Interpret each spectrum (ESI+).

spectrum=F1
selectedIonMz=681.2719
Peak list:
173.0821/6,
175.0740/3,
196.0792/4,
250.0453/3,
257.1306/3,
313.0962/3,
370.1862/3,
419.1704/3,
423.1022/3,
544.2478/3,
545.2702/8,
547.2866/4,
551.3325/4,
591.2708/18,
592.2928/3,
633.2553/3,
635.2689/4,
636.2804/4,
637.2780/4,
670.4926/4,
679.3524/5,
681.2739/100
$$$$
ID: Losses from the precursor: CO2 to 637.2780, CH2O2 to 635.2689. Observed at 1144 s.

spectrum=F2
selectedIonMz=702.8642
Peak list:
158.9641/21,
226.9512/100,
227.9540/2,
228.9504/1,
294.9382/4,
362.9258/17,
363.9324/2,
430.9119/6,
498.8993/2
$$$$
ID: Reads as salt cluster ion (C7H14O21P2Na9+). This scan alone may not settle the call. Observed at 853 s.

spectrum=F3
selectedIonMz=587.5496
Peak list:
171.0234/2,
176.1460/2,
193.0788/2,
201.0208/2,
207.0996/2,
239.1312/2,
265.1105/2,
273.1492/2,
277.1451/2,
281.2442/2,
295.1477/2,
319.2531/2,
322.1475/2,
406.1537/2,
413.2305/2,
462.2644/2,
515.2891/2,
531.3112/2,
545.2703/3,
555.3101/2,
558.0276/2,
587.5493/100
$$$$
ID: The ion is C36H72N2NaO2+. This ion alone may not settle the call. Observed at 783 s.

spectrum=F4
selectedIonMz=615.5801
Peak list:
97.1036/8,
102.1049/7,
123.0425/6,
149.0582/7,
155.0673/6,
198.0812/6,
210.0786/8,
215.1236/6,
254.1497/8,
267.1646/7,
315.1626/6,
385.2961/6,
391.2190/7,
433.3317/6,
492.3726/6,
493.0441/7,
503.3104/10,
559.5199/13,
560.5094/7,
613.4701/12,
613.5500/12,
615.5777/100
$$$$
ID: The ion is C38H76N2NaO2+. This ion alone may not settle the call. Observed at 821 s.

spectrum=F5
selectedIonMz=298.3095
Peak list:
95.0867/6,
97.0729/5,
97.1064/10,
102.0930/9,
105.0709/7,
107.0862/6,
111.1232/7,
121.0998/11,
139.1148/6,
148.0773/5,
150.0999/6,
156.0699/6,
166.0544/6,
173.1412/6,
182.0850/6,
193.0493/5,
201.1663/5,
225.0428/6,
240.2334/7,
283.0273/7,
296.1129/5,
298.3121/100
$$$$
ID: Ion formula probably C19H40NO+. Observed at 1158 s.

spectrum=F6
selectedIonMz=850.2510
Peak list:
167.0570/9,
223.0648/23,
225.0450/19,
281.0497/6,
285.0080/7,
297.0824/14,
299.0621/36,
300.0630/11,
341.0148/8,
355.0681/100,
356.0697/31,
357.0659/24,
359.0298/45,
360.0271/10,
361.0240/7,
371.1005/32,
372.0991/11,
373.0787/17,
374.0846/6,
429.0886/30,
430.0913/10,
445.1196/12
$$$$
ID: Likely siloxane background ion. Observed at 840 s.

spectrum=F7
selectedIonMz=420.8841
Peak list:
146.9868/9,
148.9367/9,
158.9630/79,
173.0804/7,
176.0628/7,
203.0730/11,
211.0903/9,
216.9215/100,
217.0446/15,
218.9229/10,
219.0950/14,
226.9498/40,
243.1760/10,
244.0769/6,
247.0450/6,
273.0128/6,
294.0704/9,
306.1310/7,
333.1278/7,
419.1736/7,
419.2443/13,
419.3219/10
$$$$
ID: Likely inorganic or metal-containing ion. This scan alone may not settle the call. Observed at 847 s.

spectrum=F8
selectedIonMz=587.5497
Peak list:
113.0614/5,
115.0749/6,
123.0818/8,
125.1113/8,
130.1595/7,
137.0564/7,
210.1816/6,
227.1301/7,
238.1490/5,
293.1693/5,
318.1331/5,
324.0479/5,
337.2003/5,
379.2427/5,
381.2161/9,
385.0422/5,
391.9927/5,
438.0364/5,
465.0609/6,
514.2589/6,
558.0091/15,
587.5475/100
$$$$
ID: The ion is C36H72N2NaO2+. This ion alone may not settle the call. Observed at 1153 s.

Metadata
Source given for the study: Colostethus panamansis
Instrument: maXis
Run details: extract: ethyl acetate; setting: ventral skin; medium: R2A broth
Data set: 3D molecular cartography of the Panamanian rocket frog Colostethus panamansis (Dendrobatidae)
